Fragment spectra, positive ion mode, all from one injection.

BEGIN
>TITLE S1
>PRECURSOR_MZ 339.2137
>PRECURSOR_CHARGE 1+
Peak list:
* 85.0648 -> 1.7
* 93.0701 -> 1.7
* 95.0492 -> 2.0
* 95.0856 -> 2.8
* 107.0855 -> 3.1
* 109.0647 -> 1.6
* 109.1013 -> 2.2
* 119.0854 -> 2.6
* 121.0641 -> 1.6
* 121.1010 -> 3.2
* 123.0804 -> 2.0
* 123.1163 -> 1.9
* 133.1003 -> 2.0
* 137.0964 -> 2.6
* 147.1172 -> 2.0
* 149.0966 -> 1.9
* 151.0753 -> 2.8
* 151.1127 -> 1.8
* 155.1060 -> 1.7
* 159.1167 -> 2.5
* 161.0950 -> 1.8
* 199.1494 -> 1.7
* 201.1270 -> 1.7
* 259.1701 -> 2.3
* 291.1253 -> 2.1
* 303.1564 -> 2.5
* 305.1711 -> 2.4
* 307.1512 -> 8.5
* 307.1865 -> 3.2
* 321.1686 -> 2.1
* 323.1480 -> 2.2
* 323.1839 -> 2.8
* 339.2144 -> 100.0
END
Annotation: Losses from the precursor: CH4O to 307.1865. Fragments with one fitting formula: 159.1167 C12H15+, 147.1172 C11H15+, 123.1163 C9H15+, 121.1010 C9H13+, 119.0854 C9H11+, 109.1013 C8H13+, 107.0855 C8H11+, 95.0856 C7H11+, 93.0701 C7H9+. Formula: undetermined. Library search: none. Observed at 7.5 min.

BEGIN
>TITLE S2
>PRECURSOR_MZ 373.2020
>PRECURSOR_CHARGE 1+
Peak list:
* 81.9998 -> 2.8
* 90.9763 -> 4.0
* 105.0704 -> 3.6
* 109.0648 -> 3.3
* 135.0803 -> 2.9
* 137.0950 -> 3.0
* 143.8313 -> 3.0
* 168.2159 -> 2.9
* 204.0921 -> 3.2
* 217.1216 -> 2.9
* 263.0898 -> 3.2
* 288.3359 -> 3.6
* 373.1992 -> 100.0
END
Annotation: Ion formula probably C22H29O5+. Likely class: Fatty Acyls. Observed at 7.5 min.
Chance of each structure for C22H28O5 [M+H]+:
- Pyrethrin II, C=CC=CCC1=C(C)C(OC(=O)C2C(C=C(C)C(=O)OC)C2(C)C)CC1=O, p=46%
- none of these, p=54%
Peaks:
- m/z 373.1992 precursor
- m/z 263.0898 C14H15O5+
- m/z 217.1216 C14H17O2+
- m/z 204.0921 C16H12+•
- m/z 137.0950 C9H13O+
- m/z 135.0803 C9H11O+
- m/z 109.0648 C7H9O+
- m/z 105.0704 C8H9+

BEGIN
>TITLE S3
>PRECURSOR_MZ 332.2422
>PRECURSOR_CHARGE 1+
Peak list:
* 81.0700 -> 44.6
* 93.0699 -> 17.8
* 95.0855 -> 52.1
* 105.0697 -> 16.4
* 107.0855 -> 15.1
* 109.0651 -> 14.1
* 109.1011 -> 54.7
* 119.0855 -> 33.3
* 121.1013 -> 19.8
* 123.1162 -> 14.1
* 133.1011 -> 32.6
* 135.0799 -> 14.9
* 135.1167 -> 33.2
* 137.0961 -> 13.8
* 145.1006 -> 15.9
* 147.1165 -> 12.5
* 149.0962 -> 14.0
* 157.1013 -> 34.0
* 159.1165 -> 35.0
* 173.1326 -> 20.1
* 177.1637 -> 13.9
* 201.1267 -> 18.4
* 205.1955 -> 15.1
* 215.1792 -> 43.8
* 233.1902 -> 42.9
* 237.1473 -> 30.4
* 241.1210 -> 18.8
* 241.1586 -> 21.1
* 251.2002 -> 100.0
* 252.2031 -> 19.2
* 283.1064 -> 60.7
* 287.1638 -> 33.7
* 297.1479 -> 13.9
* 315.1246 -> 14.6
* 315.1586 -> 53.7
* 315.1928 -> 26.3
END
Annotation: Fragments with one fitting formula: 173.1326 C13H17+, 159.1165 C12H15+, 157.1013 C12H13+, 147.1165 C11H15+, 135.1167 C10H15+, 133.1011 C10H13+, 121.1013 C9H13+, 119.0855 C9H11+, 109.1011 C8H13+, 107.0855 C8H11+, 105.0697 C8H9+, 95.0855 C7H11+, 93.0699 C7H9+, 81.0700 C6H9+. Formula: undetermined. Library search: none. Observed at 7.5 min.

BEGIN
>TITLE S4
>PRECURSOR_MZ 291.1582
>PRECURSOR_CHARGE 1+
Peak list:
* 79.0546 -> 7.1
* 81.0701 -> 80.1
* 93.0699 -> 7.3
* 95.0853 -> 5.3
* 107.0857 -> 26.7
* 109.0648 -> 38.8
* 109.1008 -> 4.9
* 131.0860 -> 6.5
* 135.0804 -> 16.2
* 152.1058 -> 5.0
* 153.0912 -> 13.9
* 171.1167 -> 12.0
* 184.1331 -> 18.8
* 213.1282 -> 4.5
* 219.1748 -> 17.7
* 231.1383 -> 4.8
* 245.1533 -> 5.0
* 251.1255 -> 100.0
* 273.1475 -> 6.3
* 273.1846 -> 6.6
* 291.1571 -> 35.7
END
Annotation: Ion formula probably C15H24NaO4+. Observed at 7.5 min.
Peaks:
- m/z 291.1571 precursor
- m/z 273.1475 C15H22NaO3+ (loss of H2O)
- m/z 251.1255 C12H20NaO4+ (loss of C3H4)
- m/z 231.1383 C15H19O2+ (loss of H5NaO2)
- m/z 213.1282 C15H17O+ (loss of H7NaO3)
- m/z 171.1167 C13H15+
- m/z 153.0912 C9H13O2+
- m/z 135.0804 C9H11O+
- m/z 131.0860 C10H11+
- m/z 109.1008 C8H13+
- m/z 109.0648 C7H9O+
- m/z 107.0857 C8H11+
- m/z 95.0853 C7H11+
- m/z 93.0699 C7H9+
- m/z 81.0701 C6H9+
- m/z 79.0546 C6H7+

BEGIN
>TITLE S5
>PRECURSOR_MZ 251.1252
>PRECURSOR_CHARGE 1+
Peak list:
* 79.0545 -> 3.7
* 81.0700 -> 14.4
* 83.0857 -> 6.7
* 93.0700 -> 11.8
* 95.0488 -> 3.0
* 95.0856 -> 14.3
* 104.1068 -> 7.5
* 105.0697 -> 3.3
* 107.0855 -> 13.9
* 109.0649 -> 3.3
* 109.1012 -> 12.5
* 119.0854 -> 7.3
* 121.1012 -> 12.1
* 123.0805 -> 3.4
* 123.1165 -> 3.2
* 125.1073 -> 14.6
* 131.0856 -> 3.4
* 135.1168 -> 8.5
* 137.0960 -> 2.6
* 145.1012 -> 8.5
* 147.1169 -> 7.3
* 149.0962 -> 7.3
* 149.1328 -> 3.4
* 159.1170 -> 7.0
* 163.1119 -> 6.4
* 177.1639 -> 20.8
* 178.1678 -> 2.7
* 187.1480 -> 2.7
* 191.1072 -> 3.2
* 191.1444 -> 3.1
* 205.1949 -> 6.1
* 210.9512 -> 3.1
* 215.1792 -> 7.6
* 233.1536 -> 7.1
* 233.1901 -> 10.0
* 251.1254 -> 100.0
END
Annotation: C12H20NaO4+; most likely C12H20O4 as [M+Na]+. No structure assigned. Observed at 7.5 min.
Peaks:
- m/z 251.1254 precursor
- m/z 191.1072 C12H15O2+ (loss of H5NaO2)
- m/z 163.1119 C11H15O+ (loss of CH5NaO3)
- m/z 159.1170 C12H15+ (loss of H5NaO4)
- m/z 149.1328 C11H17+
- m/z 149.0962 C10H13O+
- m/z 147.1169 C11H15+
- m/z 145.1012 C11H13+
- m/z 137.0960 C9H13O+
- m/z 135.1168 C10H15+
- m/z 131.0856 C10H11+
- m/z 123.1165 C9H15+
- m/z 123.0805 C8H11O+
- m/z 121.1012 C9H13+
- m/z 119.0854 C9H11+
- m/z 109.1012 C8H13+
- m/z 109.0649 C7H9O+
- m/z 107.0855 C8H11+
- m/z 105.0697 C8H9+
- m/z 95.0856 C7H11+
- m/z 95.0488 C6H7O+
- m/z 93.0700 C7H9+
- m/z 83.0857 C6H11+
- m/z 81.0700 C6H9+
- m/z 79.0545 C6H7+

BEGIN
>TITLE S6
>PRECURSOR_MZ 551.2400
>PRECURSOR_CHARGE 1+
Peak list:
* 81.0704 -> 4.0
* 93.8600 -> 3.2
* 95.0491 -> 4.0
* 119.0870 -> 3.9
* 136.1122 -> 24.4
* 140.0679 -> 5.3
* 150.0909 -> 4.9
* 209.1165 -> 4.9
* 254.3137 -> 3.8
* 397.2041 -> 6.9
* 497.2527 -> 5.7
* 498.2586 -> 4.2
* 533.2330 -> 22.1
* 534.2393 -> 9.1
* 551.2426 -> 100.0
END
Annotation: Fragments with one fitting formula: 136.1122 C9H14N+, 81.0704 C6H9+. Formula: undetermined. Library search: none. Observed at 7.5 min.

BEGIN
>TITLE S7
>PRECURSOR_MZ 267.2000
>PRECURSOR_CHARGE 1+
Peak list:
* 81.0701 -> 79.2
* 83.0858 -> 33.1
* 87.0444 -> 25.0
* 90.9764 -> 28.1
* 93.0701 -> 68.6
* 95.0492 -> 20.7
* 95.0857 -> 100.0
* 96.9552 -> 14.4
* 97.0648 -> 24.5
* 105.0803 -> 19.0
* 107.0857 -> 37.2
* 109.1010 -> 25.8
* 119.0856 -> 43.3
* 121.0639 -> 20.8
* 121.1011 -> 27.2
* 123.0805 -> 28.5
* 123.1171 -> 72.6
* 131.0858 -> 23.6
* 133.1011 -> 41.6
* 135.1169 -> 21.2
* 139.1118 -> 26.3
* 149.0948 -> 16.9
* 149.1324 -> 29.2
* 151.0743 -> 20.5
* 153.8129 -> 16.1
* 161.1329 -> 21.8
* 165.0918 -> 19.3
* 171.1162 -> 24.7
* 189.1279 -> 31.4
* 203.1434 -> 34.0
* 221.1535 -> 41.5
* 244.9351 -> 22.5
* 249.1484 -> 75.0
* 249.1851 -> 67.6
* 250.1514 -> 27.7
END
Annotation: Formula: undetermined. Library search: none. Observed at 7.5 min.

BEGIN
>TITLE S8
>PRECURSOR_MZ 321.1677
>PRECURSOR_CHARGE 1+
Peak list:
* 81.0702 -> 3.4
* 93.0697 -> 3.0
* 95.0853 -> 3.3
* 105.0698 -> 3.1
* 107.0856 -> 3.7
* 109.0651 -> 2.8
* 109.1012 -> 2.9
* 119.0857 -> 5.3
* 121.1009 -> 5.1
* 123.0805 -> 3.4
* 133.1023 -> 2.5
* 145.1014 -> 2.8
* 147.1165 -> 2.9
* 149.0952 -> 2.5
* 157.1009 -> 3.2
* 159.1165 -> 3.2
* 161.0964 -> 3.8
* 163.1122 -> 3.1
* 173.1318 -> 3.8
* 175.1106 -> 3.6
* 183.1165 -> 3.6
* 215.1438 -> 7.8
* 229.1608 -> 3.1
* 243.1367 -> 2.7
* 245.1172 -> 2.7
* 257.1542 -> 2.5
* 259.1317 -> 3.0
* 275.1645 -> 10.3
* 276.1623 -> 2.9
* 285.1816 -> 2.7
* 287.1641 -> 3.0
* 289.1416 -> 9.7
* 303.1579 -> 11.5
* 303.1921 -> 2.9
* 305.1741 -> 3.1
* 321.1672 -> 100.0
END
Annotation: Ion formula probably C18H25O5+. Observed at 7.5 min.
Peaks:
- m/z 321.1672 precursor
- m/z 303.1579 C18H23O4+ (loss of H2O)
- m/z 289.1416 C17H21O4+ (loss of CH4O)
- m/z 275.1645 C17H23O3+ (loss of CH2O2)
- m/z 259.1317 C16H19O3+ (loss of C2H6O2)
- m/z 257.1542 C17H21O2+ (loss of CH2O2 + H2O)
- m/z 245.1172 C15H17O3+ (loss of C3H8O2)
- m/z 243.1367 C16H19O2+ (loss of C2H6O3)
- m/z 215.1438 C15H19O+
- m/z 183.1165 C14H15+
- m/z 175.1106 C12H15O+
- m/z 173.1318 C13H17+
- m/z 163.1122 C11H15O+
- m/z 161.0964 C11H13O+
- m/z 159.1165 C12H15+
- m/z 157.1009 C12H13+
- m/z 149.0952 C10H13O+
- m/z 147.1165 C11H15+
- m/z 145.1014 C11H13+
- m/z 133.1023 C10H13+
- m/z 123.0805 C8H11O+
- m/z 121.1009 C9H13+
- m/z 119.0857 C9H11+
- m/z 109.1012 C8H13+
- m/z 109.0651 C7H9O+
- m/z 107.0856 C8H11+
- m/z 105.0698 C8H9+
- m/z 95.0853 C7H11+
- m/z 93.0697 C7H9+
- m/z 81.0702 C6H9+

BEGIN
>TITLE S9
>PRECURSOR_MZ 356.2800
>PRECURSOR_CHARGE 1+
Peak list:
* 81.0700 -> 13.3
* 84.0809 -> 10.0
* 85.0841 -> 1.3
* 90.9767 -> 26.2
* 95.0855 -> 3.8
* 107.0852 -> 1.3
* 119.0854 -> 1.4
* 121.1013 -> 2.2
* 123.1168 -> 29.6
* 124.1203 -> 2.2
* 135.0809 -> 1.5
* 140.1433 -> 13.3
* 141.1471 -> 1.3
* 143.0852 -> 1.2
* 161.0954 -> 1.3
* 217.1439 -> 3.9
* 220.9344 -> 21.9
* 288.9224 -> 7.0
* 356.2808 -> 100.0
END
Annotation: C20H38NO4+; most likely C20H37NO4 as [M+H]+. No structure assigned. A better scan would help confirm this. Observed at 7.6 min.
Peaks:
- m/z 356.2808 precursor
- m/z 217.1439 C11H21O4+
- m/z 161.0954 C11H13O+
- m/z 143.0852 C11H11+
- m/z 140.1433 C9H18N+
- m/z 135.0809 C9H11O+
- m/z 123.1168 C9H15+
- m/z 121.1013 C9H13+
- m/z 119.0854 C9H11+
- m/z 107.0852 C8H11+
- m/z 95.0855 C7H11+
- m/z 84.0809 C5H10N+
- m/z 81.0700 C6H9+

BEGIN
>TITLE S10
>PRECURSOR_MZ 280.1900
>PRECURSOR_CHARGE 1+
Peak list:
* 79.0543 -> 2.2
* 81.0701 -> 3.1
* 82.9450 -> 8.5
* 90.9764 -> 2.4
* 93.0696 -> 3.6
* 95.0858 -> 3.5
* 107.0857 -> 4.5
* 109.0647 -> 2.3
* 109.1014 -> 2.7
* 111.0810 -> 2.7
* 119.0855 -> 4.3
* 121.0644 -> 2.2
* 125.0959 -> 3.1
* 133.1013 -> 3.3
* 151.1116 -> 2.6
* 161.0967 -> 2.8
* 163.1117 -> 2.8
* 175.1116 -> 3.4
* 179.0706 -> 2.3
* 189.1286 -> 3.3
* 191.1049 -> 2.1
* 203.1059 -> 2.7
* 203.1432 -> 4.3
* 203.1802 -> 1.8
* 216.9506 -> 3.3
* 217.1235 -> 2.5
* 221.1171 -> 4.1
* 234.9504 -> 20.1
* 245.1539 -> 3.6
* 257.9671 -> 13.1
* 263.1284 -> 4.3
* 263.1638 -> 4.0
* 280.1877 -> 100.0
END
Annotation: Losses from the precursor: NH3 to 263.1638, H2O + NH3 to 245.1539, C3H9N to 221.1171. Fragments with one fitting formula: 133.1013 C10H13+, 119.0855 C9H11+, 111.0810 C7H11O+, 109.1014 C8H13+, 107.0857 C8H11+, 95.0858 C7H11+, 93.0696 C7H9+, 81.0701 C6H9+, 79.0543 C6H7+. Formula: undetermined. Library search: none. Observed at 7.6 min.

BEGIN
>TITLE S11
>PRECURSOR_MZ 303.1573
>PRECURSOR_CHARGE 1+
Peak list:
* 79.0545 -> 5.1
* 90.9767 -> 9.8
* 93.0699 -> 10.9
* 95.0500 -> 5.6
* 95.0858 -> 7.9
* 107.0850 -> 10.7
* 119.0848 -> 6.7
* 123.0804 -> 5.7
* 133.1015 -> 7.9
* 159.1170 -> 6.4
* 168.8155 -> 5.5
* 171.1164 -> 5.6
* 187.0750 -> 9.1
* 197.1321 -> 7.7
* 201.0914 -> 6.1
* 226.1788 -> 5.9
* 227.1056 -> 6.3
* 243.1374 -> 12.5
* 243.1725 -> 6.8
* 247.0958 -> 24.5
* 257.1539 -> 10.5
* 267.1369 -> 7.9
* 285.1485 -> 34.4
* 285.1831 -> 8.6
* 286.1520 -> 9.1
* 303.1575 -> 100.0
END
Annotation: Ion formula probably C18H23O4+. A better scan would help confirm this. Observed at 7.6 min.
Peaks:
- m/z 303.1575 precursor
- m/z 285.1485 C18H21O3+ (loss of H2O)
- m/z 267.1369 C18H19O2+ (loss of 2 H2O)
- m/z 257.1539 C17H21O2+ (loss of CH2O2)
- m/z 247.0958 C14H15O4+ (loss of C4H8)
- m/z 243.1374 C16H19O2+ (loss of C2H4O2)
- m/z 227.1056 C15H15O2+ (loss of C3H8O2)
- m/z 201.0914 C13H13O2+
- m/z 197.1321 C15H17+
- m/z 187.0750 C12H11O2+
- m/z 171.1164 C13H15+
- m/z 159.1170 C12H15+
- m/z 133.1015 C10H13+
- m/z 123.0804 C8H11O+
- m/z 119.0848 C9H11+
- m/z 107.0850 C8H11+
- m/z 95.0858 C7H11+
- m/z 95.0500 C6H7O+
- m/z 93.0699 C7H9+
- m/z 79.0545 C6H7+

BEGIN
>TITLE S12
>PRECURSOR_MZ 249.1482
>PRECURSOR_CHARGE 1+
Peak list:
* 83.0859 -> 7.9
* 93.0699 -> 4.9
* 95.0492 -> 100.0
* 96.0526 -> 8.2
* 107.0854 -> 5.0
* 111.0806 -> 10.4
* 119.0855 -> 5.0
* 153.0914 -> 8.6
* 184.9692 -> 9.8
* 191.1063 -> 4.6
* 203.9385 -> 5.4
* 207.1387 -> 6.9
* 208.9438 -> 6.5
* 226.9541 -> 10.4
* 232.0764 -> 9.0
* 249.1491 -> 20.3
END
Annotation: C15H21O3+; most likely C15H20O3 as [M+H]+. No structure assigned. Observed at 7.6 min.
Peaks:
- m/z 249.1491 precursor
- m/z 207.1387 C13H19O2+ (loss of C2H2O)
- m/z 191.1063 C12H15O2+ (loss of C3H6O)
- m/z 153.0914 C9H13O2+ (loss of C6H8O)
- m/z 119.0855 C9H11+
- m/z 111.0806 C7H11O+
- m/z 107.0854 C8H11+
- m/z 95.0492 C6H7O+
- m/z 93.0699 C7H9+
- m/z 83.0859 C6H11+

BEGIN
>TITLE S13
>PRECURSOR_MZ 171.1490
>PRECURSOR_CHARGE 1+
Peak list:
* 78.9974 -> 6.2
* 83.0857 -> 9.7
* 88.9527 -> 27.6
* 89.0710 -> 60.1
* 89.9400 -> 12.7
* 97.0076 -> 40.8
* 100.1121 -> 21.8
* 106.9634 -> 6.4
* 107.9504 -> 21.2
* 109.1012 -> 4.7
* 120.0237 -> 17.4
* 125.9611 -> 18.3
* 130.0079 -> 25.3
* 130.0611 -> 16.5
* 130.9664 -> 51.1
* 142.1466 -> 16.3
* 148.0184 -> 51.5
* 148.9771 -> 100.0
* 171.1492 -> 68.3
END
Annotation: C9H19N2O+; most likely C9H18N2O as [M+H]+. No structure assigned. Some main peaks are unassigned, so the spectrum may be mixed. Observed at 7.6 min.

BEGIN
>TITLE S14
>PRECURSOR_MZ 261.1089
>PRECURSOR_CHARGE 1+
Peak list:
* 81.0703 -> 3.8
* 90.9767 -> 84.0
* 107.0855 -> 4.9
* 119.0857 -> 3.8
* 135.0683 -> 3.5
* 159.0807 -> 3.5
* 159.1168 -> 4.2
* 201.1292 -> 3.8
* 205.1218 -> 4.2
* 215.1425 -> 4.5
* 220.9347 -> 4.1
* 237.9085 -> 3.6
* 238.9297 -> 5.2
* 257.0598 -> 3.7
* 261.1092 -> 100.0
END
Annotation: Ion formula C13H18NaO4+; adduct and structure open. Another ion of the same compound would help confirm this. Observed at 7.6 min.

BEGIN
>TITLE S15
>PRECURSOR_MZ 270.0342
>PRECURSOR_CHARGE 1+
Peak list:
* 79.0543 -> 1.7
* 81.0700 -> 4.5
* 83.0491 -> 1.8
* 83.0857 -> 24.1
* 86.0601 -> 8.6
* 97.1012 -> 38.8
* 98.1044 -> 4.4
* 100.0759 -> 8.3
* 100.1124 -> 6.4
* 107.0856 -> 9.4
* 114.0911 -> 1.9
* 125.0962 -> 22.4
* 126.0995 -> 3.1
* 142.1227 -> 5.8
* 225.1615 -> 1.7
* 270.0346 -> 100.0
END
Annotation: Ranked ion formulas (unconfirmed): C12H13ClNO2S+, score 0.45. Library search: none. Observed at 7.6 min.

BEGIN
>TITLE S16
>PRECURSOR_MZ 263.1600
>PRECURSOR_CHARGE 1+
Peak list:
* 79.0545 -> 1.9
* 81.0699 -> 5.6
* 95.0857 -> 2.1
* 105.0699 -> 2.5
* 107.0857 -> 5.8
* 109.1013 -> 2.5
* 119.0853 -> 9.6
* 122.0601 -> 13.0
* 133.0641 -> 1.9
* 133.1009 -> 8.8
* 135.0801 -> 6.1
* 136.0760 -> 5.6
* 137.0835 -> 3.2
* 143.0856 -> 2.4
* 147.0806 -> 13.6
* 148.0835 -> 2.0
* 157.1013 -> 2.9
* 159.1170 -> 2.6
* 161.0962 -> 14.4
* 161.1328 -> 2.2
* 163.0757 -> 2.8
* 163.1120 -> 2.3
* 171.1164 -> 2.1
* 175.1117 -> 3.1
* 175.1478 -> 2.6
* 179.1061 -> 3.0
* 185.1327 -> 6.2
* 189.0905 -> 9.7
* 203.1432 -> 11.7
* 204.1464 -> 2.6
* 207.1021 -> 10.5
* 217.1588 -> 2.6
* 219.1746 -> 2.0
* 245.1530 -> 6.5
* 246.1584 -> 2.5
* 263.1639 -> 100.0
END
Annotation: Fragments with one fitting formula: 109.1013 C8H13+, 107.0857 C8H11+, 95.0857 C7H11+, 81.0699 C6H9+. Ranked ion formulas (unconfirmed): C11H23N2O5+, score 0.11. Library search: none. Observed at 7.6 min.

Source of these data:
Source given for the study: environmental samples
Acquired on: Q Exactive
Study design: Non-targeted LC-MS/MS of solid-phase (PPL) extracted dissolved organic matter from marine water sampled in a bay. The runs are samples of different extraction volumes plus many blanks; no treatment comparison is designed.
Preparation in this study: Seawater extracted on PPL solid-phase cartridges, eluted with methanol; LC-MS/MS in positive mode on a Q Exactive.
Method: positive mode
Material: seawater dissolved organic matter
Extract: PPL solid-phase extraction
Data set: Marine DOM Hawaii K-Bay Survey
